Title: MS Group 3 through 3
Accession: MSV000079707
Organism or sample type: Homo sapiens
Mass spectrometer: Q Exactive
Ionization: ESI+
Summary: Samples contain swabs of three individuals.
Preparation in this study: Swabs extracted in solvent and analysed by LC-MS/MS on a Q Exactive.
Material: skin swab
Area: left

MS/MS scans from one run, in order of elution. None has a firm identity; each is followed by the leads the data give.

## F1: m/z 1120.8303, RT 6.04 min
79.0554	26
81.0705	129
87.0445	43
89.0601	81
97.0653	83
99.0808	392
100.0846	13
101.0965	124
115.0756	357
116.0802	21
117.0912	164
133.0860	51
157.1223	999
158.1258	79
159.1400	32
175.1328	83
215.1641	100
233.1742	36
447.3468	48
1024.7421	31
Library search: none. Formula: undetermined. Small ions: 117.0912 C6H13O2+, 115.0756 C6H11O2+, 101.0965 C6H13O+, 99.0808 C6H11O+, 97.0653 C6H9O+, 89.0601 C4H9O2+, 81.0705 C6H9+.

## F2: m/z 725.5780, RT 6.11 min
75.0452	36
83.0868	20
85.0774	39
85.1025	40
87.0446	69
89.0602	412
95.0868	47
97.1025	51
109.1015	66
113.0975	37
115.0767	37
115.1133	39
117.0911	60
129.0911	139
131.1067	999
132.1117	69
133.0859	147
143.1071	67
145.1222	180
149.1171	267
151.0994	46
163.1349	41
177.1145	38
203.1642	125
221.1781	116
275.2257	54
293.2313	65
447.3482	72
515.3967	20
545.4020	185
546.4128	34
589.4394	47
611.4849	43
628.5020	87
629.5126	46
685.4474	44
Ion formula probably C39H81O11+. This ion alone may not settle the call.
Peak assignments: m/z 87.0446 C4H7O2+ | m/z 109.1015 C8H13+ | m/z 117.0911 C6H13O2+ | m/z 129.0911 C7H13O2+ | m/z 131.1067 C7H15O2+ | m/z 143.1071 C8H15O2+ | m/z 145.1222 C8H17O2+ | m/z 149.1171 C7H17O3+ | m/z 203.1642 C11H23O3+

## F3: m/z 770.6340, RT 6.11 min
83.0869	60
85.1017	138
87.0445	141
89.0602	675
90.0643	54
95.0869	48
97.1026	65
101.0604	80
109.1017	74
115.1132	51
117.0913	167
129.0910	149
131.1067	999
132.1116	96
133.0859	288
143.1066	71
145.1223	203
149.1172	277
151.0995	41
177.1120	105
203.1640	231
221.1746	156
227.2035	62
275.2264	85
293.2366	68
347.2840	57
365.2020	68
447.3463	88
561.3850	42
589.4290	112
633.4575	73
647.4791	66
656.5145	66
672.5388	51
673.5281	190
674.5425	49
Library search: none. Formula: undetermined. Small ions: 149.1172 C7H17O3+, 117.0913 C6H13O2+, 109.1017 C8H13+, 101.0604 C5H9O2+, 89.0602 C4H9O2+, 87.0445 C4H7O2+, 85.1017 C6H13+.

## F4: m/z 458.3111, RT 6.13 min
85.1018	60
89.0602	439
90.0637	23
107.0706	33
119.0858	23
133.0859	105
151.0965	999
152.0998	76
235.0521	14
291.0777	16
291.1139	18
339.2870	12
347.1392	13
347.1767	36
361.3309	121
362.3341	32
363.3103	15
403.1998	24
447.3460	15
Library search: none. Tentative formulas, best first: C24H44NO7+, score 0.64. If C24H44NO7+: fragment formulas: 151.0965 C6H15O4+, 85.1018 C6H13+.

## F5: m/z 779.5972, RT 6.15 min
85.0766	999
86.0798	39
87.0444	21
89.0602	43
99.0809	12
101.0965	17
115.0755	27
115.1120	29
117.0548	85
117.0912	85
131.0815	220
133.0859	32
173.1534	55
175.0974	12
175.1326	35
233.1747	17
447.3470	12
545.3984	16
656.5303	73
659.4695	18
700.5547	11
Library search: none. Formula: undetermined. Small ions: 131.0815 C5H11N2O2+, 117.0912 C6H13O2+, 117.0548 C5H9O3+, 85.0766 C4H9N2+.

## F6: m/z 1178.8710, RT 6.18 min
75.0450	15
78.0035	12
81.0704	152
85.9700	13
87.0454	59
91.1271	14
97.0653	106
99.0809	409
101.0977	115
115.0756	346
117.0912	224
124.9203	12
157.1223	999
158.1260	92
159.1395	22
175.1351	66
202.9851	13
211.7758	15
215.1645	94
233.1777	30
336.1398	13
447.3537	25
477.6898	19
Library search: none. Formula: undetermined. Small ions: 117.0912 C6H13O2+, 115.0756 C6H11O2+, 99.0809 C6H11O+, 97.0653 C6H9O+, 81.0704 C6H9+.

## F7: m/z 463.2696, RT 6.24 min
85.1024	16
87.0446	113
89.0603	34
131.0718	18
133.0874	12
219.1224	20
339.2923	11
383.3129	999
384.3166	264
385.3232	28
[M+Na]+ of C21H44O7S; a weak lead is 2-[2-(2-pentadecoxyethoxy)ethoxy]ethyl hydrogen sulfate, CCCCCCCCCCCCCCCOCCOCCOCCOS(=O)(=O)O or something close to it. Likely class: Organic sulfuric acids and derivatives.
Peak assignments: m/z 87.0446 C4H7O2+ | m/z 383.3129 C21H44NaO4+ loss of SO3
Chance of each structure for C21H44O7S [M+Na]+: 70% 2-[2-(2-pentadecoxyethoxy)ethoxy]ethyl hydrogen sulfate, CCCCCCCCCCCCCCCOCCOCCOCCOS(=O)(=O)O | 30% something else

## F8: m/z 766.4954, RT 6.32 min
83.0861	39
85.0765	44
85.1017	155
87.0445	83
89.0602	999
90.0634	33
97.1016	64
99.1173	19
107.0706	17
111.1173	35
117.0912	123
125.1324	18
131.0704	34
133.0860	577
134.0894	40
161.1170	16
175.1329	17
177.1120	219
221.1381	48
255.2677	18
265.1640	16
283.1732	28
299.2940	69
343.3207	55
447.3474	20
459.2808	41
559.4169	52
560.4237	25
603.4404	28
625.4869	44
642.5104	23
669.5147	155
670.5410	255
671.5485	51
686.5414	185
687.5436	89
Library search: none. Formula: undetermined. Mass differences fit SO3 to 686.5414. Small ions: 117.0912 C6H13O2+, 97.1016 C7H13+, 89.0602 C4H9O2+, 87.0445 C4H7O2+, 85.1017 C6H13+.

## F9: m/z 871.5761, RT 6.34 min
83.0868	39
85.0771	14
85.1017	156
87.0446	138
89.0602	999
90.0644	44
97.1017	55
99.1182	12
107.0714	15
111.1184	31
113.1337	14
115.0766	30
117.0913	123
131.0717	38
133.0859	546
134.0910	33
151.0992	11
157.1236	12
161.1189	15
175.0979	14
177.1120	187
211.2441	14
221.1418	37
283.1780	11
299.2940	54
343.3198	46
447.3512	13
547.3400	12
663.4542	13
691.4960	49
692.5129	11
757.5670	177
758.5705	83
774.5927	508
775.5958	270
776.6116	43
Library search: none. Formula: undetermined. Small ions: 117.0913 C6H13O2+, 97.1017 C7H13+, 89.0602 C4H9O2+, 87.0446 C4H7O2+, 85.1017 C6H13+.

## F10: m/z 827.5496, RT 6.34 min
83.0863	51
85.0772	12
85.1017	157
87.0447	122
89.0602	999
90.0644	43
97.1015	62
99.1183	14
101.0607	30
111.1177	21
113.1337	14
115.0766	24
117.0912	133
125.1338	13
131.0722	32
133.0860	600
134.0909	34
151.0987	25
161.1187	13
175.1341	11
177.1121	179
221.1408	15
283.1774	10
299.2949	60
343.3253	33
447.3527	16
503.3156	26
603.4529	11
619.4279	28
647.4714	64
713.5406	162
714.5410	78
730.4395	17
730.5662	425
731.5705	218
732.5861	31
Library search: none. Formula: undetermined. Small ions: 117.0912 C6H13O2+, 97.1015 C7H13+, 89.0602 C4H9O2+, 87.0447 C4H7O2+, 85.1017 C6H13+, 83.0863 C6H11+.

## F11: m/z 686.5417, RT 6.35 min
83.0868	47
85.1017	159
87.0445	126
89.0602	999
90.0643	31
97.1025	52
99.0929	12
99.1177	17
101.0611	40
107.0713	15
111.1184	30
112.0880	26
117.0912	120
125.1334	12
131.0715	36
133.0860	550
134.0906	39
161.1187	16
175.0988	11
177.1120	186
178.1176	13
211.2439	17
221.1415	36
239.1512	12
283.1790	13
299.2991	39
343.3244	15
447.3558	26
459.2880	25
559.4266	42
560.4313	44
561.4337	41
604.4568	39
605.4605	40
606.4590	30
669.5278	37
[M+NH4]+ of C35H72O11; a weak lead is CCCCCCCCCCCCCCCOCCOCCOCCOCCOCCOCCOCCOCCOCCOCCO or something close to it. Likely class: Organooxygen compounds.
Peak assignments: m/z 85.1017 C6H13+ | m/z 87.0445 C4H7O2+ | m/z 89.0602 C4H9O2+ | m/z 117.0912 C6H13O2+ | m/z 133.0860 C6H13O3+ | m/z 177.1120 C8H17O4+
Chance of each structure for C35H72O11 [M+NH4]+: 37% CCCCCCCCCCCCCCCOCCOCCOCCOCCOCCOCCOCCOCCOCCOCCO | 63% something else

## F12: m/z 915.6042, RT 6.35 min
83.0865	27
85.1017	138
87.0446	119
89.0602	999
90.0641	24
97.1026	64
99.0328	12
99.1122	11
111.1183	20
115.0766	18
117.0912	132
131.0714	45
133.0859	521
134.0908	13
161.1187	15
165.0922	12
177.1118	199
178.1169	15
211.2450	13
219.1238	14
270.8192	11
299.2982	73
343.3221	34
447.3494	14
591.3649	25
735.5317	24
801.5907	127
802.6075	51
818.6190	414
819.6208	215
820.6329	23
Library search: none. Formula: undetermined. Small ions: 117.0912 C6H13O2+, 89.0602 C4H9O2+, 87.0446 C4H7O2+, 85.1017 C6H13+.

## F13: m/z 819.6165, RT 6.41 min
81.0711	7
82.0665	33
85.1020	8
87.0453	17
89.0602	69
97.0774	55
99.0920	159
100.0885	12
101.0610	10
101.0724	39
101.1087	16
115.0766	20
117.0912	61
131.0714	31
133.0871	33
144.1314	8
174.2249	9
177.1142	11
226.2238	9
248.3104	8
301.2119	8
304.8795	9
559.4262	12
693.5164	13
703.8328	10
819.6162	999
Ion formula probably C43H88NaO12+. This ion alone may not settle the call.

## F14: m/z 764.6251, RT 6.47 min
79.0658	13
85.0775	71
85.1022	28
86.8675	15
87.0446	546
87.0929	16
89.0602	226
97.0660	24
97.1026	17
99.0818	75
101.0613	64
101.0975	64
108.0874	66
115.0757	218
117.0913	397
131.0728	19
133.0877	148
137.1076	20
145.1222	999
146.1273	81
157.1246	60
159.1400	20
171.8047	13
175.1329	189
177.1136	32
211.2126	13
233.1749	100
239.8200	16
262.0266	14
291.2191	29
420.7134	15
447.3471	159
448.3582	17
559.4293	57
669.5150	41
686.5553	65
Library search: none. Formula: undetermined. Small ions: 117.0913 C6H13O2+, 115.0757 C6H11O2+, 89.0602 C4H9O2+, 87.0446 C4H7O2+.

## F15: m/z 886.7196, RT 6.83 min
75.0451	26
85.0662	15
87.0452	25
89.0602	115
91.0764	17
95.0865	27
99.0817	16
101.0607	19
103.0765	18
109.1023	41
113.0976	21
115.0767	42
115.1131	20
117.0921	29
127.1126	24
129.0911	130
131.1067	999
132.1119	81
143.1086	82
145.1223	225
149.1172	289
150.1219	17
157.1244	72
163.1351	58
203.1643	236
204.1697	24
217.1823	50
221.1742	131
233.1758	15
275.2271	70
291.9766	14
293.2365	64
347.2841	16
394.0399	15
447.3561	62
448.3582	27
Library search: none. Formula: undetermined. Small ions: 149.1172 C7H17O3+, 129.0911 C7H13O2+, 89.0602 C4H9O2+.

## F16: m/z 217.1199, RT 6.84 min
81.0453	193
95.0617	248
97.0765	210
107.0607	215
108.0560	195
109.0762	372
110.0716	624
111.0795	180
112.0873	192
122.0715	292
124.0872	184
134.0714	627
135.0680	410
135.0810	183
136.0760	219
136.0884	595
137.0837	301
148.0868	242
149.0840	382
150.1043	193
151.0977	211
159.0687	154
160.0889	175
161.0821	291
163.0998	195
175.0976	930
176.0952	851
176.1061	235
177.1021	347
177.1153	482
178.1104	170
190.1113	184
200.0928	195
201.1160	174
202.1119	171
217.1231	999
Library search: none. Formula: undetermined. Mass differences fit NH3 to 200.0928. Small ions: 148.0868 C8H10N3+, 135.0810 C9H11O+, 134.0714 C7H8N3+, 124.0872 C6H10N3+, 122.0715 C6H8N3+, 112.0873 C5H10N3+, 110.0716 C5H8N3+, 109.0762 C6H9N2+, 108.0560 C5H6N3+, 97.0765 C5H9N2+, 81.0453 C4H5N2+.
